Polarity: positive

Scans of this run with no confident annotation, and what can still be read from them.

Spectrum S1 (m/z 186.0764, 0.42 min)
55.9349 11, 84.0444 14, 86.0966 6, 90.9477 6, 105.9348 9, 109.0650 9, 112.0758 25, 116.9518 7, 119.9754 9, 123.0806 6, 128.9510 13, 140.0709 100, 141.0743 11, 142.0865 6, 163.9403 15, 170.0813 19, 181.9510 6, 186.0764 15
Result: Ion formula C8H12NO4+; adduct and structure open. A better scan would help confirm this.
Structure candidates for C8H11NO4 [M+H]+, most likely first: 1-(2-oxopropanoyl)pyrrolidine-2-carboxylic acid, CC(=O)C(=O)N1CCCC1C(=O)O 0.21; not listed 0.79
Peak assignments: 84.0444 = C4H6NO+; 86.0966 = C5H12N+ (loss of C3O4); 109.0650 = C7H9O+ (loss of CH3NO3); 112.0758 = C6H10NO+ (loss of C2H2O3); 140.0709 = C7H10NO2+ (loss of CH2O2); 142.0865 = C7H12NO2+ (loss of CO2); 186.0764 = C8H12NO4+ (precursor)

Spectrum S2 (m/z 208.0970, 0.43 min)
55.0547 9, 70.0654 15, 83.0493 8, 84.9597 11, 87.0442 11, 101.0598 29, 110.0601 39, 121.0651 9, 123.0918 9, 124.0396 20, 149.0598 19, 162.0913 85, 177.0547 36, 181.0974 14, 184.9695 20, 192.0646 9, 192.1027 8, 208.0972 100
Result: C11H14NO3+; most likely C11H13NO3 as [M+H]+. No structure assigned. A better scan would help confirm this.
Structure candidates for C11H13NO3 [M+H]+, most likely first: CC1NC(C(=O)O)Cc2cc(O)ccc21 0.08; 4-acetyl-phenylalanine, CC(=O)c1ccc(CC(N)C(=O)O)cc1 0.07; not listed 0.85
Peak assignments: 55.0547 = C4H7+; 70.0654 = C4H8N+; 83.0493 = C5H7O+; 87.0442 = C4H7O2+; 101.0598 = C5H9O2+; 110.0601 = C6H8NO+ (loss of C5H6O2); 121.0651 = C8H9O+ (loss of C3H5NO2); 124.0396 = C6H6NO2+ (loss of C5H8O); 149.0598 = C9H9O2+ (loss of C2H5NO); 162.0913 = C10H12NO+ (loss of CH2O2); 177.0547 = C10H9O3+ (loss of CH5N); 208.0972 = C11H14NO3+ (precursor)

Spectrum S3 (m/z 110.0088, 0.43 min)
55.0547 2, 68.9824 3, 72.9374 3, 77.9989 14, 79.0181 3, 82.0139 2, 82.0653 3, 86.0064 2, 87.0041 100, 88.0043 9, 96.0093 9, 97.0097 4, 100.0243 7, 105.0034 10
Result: Reads as magnesium adduct ion (MgC3H4NO2+).

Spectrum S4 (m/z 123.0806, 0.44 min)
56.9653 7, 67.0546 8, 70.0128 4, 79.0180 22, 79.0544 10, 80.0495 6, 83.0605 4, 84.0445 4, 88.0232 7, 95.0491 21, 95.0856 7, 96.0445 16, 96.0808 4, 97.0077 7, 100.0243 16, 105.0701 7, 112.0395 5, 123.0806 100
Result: C8H11O+; most likely C8H10O as [M+H]+. No structure assigned.

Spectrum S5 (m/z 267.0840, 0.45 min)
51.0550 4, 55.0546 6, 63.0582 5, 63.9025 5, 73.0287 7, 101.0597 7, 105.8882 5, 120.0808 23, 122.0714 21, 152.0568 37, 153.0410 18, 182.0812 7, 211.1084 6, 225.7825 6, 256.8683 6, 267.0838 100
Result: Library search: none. Ranked ion formulas (unconfirmed): C9H11N6O4+ 0.78. Top candidate: [M+H]+ of C9H10N6O4. If C9H11N6O4+: assigned ions: 153.0410 C5H5N4O2+, 152.0568 C5H6N5O+, 122.0714 C6H8N3+, 101.0597 C5H9O2+, 73.0287 C3H5O2+, 55.0546 C4H7+.

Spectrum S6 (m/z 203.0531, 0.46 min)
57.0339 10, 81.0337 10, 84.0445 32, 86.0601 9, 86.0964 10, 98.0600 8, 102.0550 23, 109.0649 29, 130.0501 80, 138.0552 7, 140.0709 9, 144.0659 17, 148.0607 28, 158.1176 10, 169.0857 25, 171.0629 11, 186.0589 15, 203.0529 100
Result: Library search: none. No formula scored well. Fragments with one fitting formula: 138.0552 C7H8NO2+, 130.0501 C5H8NO3+, 98.0600 C5H8NO+, 84.0445 C4H6NO+, 57.0339 C3H5O+.

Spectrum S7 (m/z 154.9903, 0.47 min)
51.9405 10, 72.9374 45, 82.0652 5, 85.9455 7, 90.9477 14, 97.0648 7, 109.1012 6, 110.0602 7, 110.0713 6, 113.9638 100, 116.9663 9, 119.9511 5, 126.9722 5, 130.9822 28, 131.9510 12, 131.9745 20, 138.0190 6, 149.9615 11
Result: Likely inorganic or metal-containing ion.

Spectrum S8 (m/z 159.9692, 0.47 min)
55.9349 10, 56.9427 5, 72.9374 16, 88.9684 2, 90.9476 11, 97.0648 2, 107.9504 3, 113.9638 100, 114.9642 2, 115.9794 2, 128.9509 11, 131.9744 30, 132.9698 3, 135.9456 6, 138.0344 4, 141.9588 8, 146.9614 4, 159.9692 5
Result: Likely inorganic or metal-containing ion.

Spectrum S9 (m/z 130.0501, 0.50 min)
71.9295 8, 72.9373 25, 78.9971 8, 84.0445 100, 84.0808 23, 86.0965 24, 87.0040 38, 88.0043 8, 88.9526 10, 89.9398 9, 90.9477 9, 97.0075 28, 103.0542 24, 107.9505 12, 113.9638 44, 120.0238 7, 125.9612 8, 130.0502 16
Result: C5H8NO3+; most likely C5H7NO3 as [M+H]+. No structure assigned. Much of the strong signal is not assigned to this ion.

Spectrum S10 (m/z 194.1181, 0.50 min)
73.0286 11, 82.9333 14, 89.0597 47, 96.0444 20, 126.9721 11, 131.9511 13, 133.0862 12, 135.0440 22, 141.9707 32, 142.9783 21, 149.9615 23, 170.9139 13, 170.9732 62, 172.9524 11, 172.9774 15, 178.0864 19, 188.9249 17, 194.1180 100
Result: Tentative composition C11H16NO2+. A better scan would help confirm this.

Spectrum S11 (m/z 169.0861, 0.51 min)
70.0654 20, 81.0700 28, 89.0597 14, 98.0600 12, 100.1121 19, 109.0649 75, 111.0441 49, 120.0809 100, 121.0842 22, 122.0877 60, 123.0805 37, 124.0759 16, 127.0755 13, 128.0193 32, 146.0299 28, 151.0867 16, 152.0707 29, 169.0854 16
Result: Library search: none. No formula scored well. Neutral losses: C2H2O to 127.0755, CH2O2 to 123.0805, C2H4O2 to 109.0649. Fragments with one fitting formula: 127.0755 C7H11O2+, 124.0759 C7H10NO+, 123.0805 C8H11O+, 120.0809 C8H10N+, 111.0441 C6H7O2+, 109.0649 C7H9O+, 98.0600 C5H8NO+, 89.0597 C4H9O2+, 81.0700 C6H9+.

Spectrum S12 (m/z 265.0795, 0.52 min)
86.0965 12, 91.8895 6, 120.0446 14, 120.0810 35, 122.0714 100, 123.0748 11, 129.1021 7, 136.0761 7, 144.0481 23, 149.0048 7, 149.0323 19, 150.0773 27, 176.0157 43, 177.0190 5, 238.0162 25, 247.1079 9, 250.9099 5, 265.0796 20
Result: Ion formula C10H14N2NaO5+; adduct and structure open.

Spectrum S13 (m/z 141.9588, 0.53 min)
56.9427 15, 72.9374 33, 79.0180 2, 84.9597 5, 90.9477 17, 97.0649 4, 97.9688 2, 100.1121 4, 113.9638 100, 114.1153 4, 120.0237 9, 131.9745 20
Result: Likely inorganic or metal-containing ion.

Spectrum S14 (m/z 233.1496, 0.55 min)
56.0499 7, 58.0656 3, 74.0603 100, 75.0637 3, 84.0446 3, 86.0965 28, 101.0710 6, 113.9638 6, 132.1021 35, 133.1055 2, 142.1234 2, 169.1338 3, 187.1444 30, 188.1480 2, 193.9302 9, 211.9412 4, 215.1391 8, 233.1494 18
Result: C10H21N2O4+; most likely C10H20N2O4 as [M+H]+. No structure assigned. Class: Carboxylic acids and derivatives.
Structure candidates for C10H20N2O4 [M+H]+, most likely first: Threonylleucine, CC(C)CC(NC(=O)C(N)C(C)O)C(=O)O 0.30; Thr-Ile, CCC(C)C(NC(=O)C(N)C(C)O)C(=O)O 0.10; not listed 0.60
Peak assignments: 56.0499 = C3H6N+; 74.0603 = C3H8NO+; 86.0965 = C5H12N+; 101.0710 = C4H9N2O+; 132.1021 = C6H14NO2+; 187.1444 = C9H19N2O2+ (loss of CH2O2); 215.1391 = C10H19N2O3+ (loss of H2O); 233.1494 = C10H21N2O4+ (precursor)

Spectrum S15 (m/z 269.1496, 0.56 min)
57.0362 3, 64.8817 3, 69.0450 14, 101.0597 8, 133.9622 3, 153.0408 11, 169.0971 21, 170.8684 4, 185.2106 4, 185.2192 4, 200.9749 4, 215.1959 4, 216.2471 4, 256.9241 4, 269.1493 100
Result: Tentative composition C13H21N2O4+. A better scan would help confirm this.

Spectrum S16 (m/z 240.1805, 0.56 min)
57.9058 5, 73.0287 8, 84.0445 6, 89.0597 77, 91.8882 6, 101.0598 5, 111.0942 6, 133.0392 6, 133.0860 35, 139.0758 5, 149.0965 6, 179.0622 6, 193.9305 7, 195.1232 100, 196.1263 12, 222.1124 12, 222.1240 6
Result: [M+NH4]+ of C10H22O5, probably 3,6,9,12-Tetraoxatetradecan-1-ol, CCOCCOCCOCCOCCO. Class: Organooxygen compounds.
Structure candidates for C10H22O5 [M+NH4]+, most likely first: 3,6,9,12-Tetraoxatetradecan-1-ol, CCOCCOCCOCCOCCO 0.70; not listed 0.30
Peak assignments: 73.0287 = C3H5O2+; 89.0597 = C4H9O2+; 101.0598 = C5H9O2+; 195.1232 = C8H19O5+ (loss of C2H7N)

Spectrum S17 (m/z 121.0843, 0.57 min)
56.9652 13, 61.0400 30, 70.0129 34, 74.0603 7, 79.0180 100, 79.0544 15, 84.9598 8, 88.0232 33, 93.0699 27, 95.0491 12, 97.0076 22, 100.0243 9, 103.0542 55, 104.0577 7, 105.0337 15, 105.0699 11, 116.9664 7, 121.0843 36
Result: Tentative composition C8H10N+. The selected precursor is its M+1 isotope peak.

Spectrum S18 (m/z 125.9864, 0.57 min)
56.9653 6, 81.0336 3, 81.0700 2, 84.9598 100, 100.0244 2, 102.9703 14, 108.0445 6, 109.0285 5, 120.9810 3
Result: Reads as calcium adduct ion (CaC3H4NO2+).

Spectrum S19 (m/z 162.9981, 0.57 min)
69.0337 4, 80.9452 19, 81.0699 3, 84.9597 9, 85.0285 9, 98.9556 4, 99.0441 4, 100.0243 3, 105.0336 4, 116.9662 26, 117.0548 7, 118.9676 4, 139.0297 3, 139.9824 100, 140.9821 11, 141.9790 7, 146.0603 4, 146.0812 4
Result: Likely inorganic or metal-containing ion.

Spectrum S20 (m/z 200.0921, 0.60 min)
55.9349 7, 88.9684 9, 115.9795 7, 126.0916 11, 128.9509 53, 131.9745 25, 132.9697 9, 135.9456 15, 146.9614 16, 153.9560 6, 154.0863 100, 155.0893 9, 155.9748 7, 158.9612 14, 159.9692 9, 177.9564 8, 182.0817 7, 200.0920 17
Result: Ion formula C9H14NO4+; adduct and structure open. A better scan would help confirm this.

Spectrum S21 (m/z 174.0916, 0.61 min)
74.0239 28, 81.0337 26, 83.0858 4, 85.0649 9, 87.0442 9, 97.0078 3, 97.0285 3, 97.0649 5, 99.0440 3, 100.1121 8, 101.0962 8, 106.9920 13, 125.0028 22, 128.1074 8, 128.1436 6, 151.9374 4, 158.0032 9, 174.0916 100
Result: Tentative composition C11H12NO+. A better scan would help confirm this.

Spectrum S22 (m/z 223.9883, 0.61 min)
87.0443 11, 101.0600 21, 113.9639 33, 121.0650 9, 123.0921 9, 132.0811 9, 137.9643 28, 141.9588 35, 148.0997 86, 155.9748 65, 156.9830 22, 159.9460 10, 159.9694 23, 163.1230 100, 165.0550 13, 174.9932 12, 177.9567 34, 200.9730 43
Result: Likely inorganic or metal-containing ion. A better scan would help confirm this.

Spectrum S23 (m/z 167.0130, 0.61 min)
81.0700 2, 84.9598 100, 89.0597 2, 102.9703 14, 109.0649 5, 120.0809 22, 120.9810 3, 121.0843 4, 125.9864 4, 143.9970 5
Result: Reads as calcium adduct ion (CaC5H7N2O2+).

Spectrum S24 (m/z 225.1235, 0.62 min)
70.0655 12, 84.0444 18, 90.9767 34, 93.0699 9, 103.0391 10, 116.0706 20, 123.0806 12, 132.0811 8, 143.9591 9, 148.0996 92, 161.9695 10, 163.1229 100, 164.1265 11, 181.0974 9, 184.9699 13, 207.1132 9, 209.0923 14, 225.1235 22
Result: Tentative composition C11H17N2O3+.
Peak assignments: 70.0655 = C4H8N+; 84.0444 = C4H6NO+; 93.0699 = C7H9+; 103.0391 = C4H7O3+; 116.0706 = C5H10NO2+; 123.0806 = C8H11O+; 132.0811 = C9H10N+ (loss of C2H7NO3); 148.0996 = C9H12N2+•; 163.1229 = C10H15N2+ (loss of CH2O3); 181.0974 = C9H13N2O2+ (loss of C2H4O); 207.1132 = C11H15N2O2+ (loss of H2O); 209.0923 = C10H13N2O3+ (loss of CH4); 225.1235 = C11H17N2O3+ (precursor)

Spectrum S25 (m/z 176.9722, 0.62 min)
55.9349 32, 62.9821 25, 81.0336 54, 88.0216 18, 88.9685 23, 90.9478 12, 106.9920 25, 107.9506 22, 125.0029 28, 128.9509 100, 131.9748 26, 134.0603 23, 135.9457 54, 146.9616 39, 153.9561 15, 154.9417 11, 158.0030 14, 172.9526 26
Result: Likely inorganic or metal-containing ion.
